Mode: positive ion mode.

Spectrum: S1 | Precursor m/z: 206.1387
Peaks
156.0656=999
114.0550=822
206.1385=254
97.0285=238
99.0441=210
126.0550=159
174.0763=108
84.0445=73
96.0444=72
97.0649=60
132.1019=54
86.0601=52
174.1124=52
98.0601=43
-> Fragment formulas: 99.0441 C5H7O2+, 97.0285 C5H5O2+. Ion formula C9H20NO4+; adduct and structure open. Some main peaks are unassigned, so the spectrum may be mixed. Retention time: 1.1 min.

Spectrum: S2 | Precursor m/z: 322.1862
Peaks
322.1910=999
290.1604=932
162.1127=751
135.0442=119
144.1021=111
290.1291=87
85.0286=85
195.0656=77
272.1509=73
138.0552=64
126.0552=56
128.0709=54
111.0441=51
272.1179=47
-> Neutral losses: CH4O to 290.1604. Candidate ion formulas, none certain: C14H28NO7+ (80% of fragment height). Assuming C14H28NO7+: assigned ions: 290.1604 C13H24NO6+, 162.1127 C7H16NO3+, 135.0442 C8H7O2+, 85.0286 C4H5O2+. Retention time: 1.1 min.

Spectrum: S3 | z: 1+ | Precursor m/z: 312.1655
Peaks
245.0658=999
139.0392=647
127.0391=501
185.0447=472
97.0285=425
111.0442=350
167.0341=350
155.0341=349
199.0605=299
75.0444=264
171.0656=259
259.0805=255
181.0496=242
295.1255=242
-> Best ion formula, uncertain: C12H26NO8+. This ion alone may not settle the call. Confidence 0.77. Retention time: 1.5 min.

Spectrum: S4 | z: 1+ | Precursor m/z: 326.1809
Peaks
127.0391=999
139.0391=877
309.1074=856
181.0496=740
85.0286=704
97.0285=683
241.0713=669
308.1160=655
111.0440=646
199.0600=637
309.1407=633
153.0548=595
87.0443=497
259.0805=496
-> Best ion formula, uncertain: C13H28NO8+. The call may need more than this one scan. Confidence 0.52. Retention time: 1.7 min.

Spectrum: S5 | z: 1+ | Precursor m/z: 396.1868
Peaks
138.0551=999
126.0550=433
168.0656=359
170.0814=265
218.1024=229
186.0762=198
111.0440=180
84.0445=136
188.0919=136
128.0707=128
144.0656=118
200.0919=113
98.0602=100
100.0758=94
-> Fragments: 218.1024 C9H16NO5+, 186.0762 C8H12NO4+, 170.0814 C8H12NO3+, 168.0656 C8H10NO3+, 138.0551 C7H8NO2+, 126.0550 C6H8NO2+. Tentatively COC1OC(C)C(OC2OC(CO)C(O)C(OC)C2NC(C)=O)C(O)C1O or a related isomer (C16H29NO10, [M+H]+). Likely class: Organooxygen compounds. Confidence 0.51. Retention time: 1.2 min.

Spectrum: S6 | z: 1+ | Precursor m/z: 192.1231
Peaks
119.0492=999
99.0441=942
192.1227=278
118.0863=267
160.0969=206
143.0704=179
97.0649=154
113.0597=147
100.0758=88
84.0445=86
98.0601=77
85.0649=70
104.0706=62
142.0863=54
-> Neutral losses: CH4O to 160.0969. Fragment formulas: 160.0969 C7H14NO3+, 143.0704 C7H11O3+, 118.0863 C5H12NO2+, 113.0597 C6H9O2+, 99.0441 C5H7O2+, 97.0649 C6H9O+. Ion formula C8H18NO4+; adduct and structure open. Confidence 1.00. Retention time: 1.0 min.

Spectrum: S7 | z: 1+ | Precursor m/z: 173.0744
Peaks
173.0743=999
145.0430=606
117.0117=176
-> Neutral losses: C2H4 to 145.0430, C4H8 to 117.0117. Main product ions: 145.0430 C5H9N2OS+, 117.0117 C3H5N2OS+. Ion C7H13N2OS+, likely [M+H]+ of C7H12N2OS; structure open. Confidence 0.95. Retention time: 1.9 min.

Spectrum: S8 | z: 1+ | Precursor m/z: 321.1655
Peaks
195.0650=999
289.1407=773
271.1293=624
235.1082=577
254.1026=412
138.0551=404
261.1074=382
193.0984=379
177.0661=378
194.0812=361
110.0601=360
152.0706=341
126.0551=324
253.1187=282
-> Peaks explained: 271.1293 C12H19N2O5+, 235.1082 C12H15N2O3+, 195.0650 C10H11O4+. Ion C13H25N2O7+, likely [M+H]+ of C13H24N2O7; structure open. Confidence 0.88. Retention time: 1.3 min.

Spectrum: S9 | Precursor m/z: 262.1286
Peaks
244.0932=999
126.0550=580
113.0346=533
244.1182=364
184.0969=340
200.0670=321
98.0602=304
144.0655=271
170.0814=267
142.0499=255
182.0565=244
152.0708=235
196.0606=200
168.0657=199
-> Neutral losses: H2O to 244.1182. Fragment formulas: 244.1182 C11H18NO5+, 184.0969 C9H14NO3+, 126.0550 C6H8NO2+. Best ion formula, uncertain: C11H20NO6+. Confidence 0.72. Retention time: 1.3 min.

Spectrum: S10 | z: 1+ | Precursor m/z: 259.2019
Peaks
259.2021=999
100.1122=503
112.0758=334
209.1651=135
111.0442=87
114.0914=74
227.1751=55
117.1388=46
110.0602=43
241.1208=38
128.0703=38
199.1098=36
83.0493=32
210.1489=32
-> Neutral losses: CH4O to 227.1751. Fragment formulas: 227.1751 C12H23N2O2+, 209.1651 C12H21N2O+, 114.0914 C6H12NO+, 112.0758 C6H10NO+, 111.0442 C6H7O2+, 100.1122 C6H14N+. Tentatively 7-(6-aminohexylamino)-7-oxoheptanoic acid, NCCCCCCNC(=O)CCCCCC(=O)O or a related isomer (C13H26N2O3, [M+H]+). Likely class: Fatty Acyls. Confidence 0.52. Retention time: 1.5 min.
Chance of each structure for C13H26N2O3 [M+H]+: 7-(6-aminohexylamino)-7-oxoheptanoic acid, NCCCCCCNC(=O)CCCCCC(=O)O 27%; methyl 6-(6-aminohexylamino)-6-oxohexanoate, COC(=O)CCCCC(=O)NCCCCCCN 3%; something else 70%

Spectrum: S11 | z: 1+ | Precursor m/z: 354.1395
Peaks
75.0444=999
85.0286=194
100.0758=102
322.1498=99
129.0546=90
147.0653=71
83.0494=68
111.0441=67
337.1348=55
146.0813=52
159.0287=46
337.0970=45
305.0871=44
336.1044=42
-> Ion C13H24NO10+, likely [M+NH4]+ of C13H20O10; structure open. Confidence 0.89. Retention time: 1.6 min.

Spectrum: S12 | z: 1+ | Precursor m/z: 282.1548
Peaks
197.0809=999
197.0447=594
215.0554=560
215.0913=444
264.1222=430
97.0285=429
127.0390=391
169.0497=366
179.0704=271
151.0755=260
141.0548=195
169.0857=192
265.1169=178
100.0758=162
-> Main product ions: 215.0913 C10H15O5+, 197.0809 C10H13O4+, 97.0285 C5H5O2+. Best ion formula, uncertain: C11H24NO7+. Confidence 0.76. Retention time: 1.4 min.

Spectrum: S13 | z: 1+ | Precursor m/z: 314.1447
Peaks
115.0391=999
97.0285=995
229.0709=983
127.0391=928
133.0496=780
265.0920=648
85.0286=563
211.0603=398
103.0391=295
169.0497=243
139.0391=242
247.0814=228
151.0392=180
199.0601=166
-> Assigned ions: 115.0391 C5H7O3+, 97.0285 C5H5O2+. Tentatively COC(=O)C1(OC)CC(O)C(O)C(C(O)C(O)CO)O1 or a related isomer (C11H20O9, [M+NH4]+). Likely class: Organooxygen compounds. Confidence 0.50. Retention time: 1.0 min.
Chance of each structure for C11H20O9 [M+NH4]+: COC(=O)C1(OC)CC(O)C(O)C(C(O)C(O)CO)O1 20%; something else 80%

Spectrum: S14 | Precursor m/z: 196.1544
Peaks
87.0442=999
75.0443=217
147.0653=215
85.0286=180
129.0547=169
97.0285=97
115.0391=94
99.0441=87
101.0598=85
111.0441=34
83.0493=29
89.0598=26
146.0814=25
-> Ion C8H22NO4+, likely [M+NH4]+ of C8H18O4; structure open. Confidence 0.85. Retention time: 1.0 min.

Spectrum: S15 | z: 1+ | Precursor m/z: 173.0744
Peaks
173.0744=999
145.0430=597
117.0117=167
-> Neutral losses: C2H4 to 145.0430, C4H8 to 117.0117. Assigned ions: 145.0430 C5H9N2OS+, 117.0117 C3H5N2OS+. Ion C7H13N2OS+, likely [M+H]+ of C7H12N2OS; structure open. Confidence 0.95. Retention time: 1.8 min.

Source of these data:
Source given for the study: environmental samples
Instrument: Q Exactive
Preparation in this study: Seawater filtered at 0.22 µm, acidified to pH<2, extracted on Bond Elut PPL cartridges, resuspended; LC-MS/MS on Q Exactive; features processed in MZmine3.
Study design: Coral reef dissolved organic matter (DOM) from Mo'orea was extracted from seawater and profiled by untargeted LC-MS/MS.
Method: Q Exactive LC-MS/MS, PPL extract
Setting: coral reef, Mo'orea
Material: seawater DOM (PPL extract)
Dataset: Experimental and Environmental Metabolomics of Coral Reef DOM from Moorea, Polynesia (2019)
